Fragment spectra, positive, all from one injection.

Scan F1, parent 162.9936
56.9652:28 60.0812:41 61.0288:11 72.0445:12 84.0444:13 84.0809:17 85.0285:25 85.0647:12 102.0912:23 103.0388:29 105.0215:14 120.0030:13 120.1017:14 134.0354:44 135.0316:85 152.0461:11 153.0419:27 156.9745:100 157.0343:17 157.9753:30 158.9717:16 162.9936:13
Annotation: Low-mass fragments fit 85.0285 C4H5O2+. Commonly read as 85.0285 (the acylcarnitine marker), though other structures fit. tR 14 s.

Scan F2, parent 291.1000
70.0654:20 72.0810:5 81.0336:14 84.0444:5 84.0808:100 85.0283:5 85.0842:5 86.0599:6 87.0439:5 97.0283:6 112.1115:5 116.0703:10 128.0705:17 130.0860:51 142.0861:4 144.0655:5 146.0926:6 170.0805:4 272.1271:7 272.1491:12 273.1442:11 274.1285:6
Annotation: Best ion formula, uncertain: C11H19N2O5S+. Estimated probability 0.60. tR 20 s.
Assigned peaks: m/z 170.0805 C8H12NO3+ | m/z 144.0655 C6H10NO3+ | m/z 142.0861 C7H12NO2+ | m/z 130.0860 C6H12NO2+ | m/z 128.0705 C6H10NO2+ | m/z 116.0703 C5H10NO2+ | m/z 112.1115 C7H14N+ | m/z 97.0283 C5H5O2+ | m/z 87.0439 C4H7O2+ | m/z 86.0599 C4H8NO+ | m/z 85.0283 C4H5O2+ | m/z 84.0808 C5H10N+ | m/z 84.0444 C4H6NO+ | m/z 81.0336 C5H5O+ | m/z 72.0810 C4H10N+ | m/z 70.0654 C4H8N+

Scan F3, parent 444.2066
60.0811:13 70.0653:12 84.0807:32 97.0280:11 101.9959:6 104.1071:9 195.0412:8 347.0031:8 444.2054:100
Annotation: Composition C17H34NO12+; not identified further. A better scan would help confirm this. Estimated probability 0.92. tR 20 s.
Assigned peaks: m/z 444.2054 C17H34NO12+ precursor | m/z 104.1071 C5H14NO+ | m/z 97.0280 C5H5O2+ | m/z 84.0807 C5H10N+ | m/z 70.0653 C4H8N+ | m/z 60.0811 C3H10N+

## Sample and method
Organism or sample type: Mus musculus
MS platform: Q Exactive
Sample metadata: sleep: ad libitum; treatment: MV; material: stool; extract: methanol-water (1:1); strain: C57BL/6N; latitude and longitude as deposited: 42.06 N, 87.67 W; time: pre sleep deprivation; method: C18 reverse phase, positive mode, Q Exactive
Data set: ONR Primary - Stool
Keywords: sleep, GNPS, ONR, Stool, Metabolomics
